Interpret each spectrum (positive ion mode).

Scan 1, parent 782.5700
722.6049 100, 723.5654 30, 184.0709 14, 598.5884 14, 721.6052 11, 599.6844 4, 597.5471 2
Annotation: Ion formula probably C44H81NO8P+. A better scan would help confirm this. Some main peaks are unassigned, so the spectrum may be mixed. It comes off at 19.1 min.

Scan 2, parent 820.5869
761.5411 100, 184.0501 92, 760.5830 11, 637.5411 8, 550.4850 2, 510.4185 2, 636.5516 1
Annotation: Ion formula probably C47H83NO8P+. Confidence 0.53. It comes off at 19.3 min.
Peaks: 760.5830 C46H81O6P+• | 761.5411 C44H76NO7P+•

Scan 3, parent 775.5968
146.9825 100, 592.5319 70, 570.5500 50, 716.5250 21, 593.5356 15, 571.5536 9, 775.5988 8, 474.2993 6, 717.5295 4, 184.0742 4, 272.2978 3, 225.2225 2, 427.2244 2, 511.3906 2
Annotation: Ion formula probably C42H84N2O8P+. A better scan would help confirm this. Confidence 0.80. It comes off at 19.3 min.
Peaks: 184.0742 C5H15NO4P+ | 474.2993 C24H45NO6P+ | 592.5319 C37H70NO4+ | 716.5250 C39H75NO8P+ (loss of C3H9N) | 775.5988 C42H84N2O8P+ (precursor)

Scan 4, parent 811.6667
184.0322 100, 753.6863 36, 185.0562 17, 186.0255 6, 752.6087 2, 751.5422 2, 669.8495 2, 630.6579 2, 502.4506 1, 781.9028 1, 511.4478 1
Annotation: A weak lead: SM 42:3;O2, C47H91N2O6P, [M+H]+. A better scan would help confirm this. Confidence 0.66. It comes off at 19.4 min.

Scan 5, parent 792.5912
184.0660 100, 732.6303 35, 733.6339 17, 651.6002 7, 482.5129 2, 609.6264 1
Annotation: Ion formula probably C46H83NO7P+. Confidence 0.77. It comes off at 19.4 min.

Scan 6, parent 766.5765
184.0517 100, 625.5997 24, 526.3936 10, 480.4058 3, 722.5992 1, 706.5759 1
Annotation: Ion formula probably C44H81NO7P+. Likely class: Glycerophospholipids. A better scan would help confirm this. Confidence 0.83. It comes off at 19.6 min.
Peaks: 184.0517 C12H8O2+•

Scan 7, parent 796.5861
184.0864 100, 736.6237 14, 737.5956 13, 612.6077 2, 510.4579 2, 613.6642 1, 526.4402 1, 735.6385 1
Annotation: Ion formula probably C45H83NO8P+. A better scan would help confirm this. Confidence 0.83. It comes off at 19.7 min.

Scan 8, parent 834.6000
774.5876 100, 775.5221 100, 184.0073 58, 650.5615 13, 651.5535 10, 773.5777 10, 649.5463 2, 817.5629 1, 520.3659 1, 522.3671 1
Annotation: Ion formula probably C48H85NO8P+. A better scan would help confirm this. It comes off at 19.8 min.

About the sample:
MS platform: LTQ Velos ETD
Study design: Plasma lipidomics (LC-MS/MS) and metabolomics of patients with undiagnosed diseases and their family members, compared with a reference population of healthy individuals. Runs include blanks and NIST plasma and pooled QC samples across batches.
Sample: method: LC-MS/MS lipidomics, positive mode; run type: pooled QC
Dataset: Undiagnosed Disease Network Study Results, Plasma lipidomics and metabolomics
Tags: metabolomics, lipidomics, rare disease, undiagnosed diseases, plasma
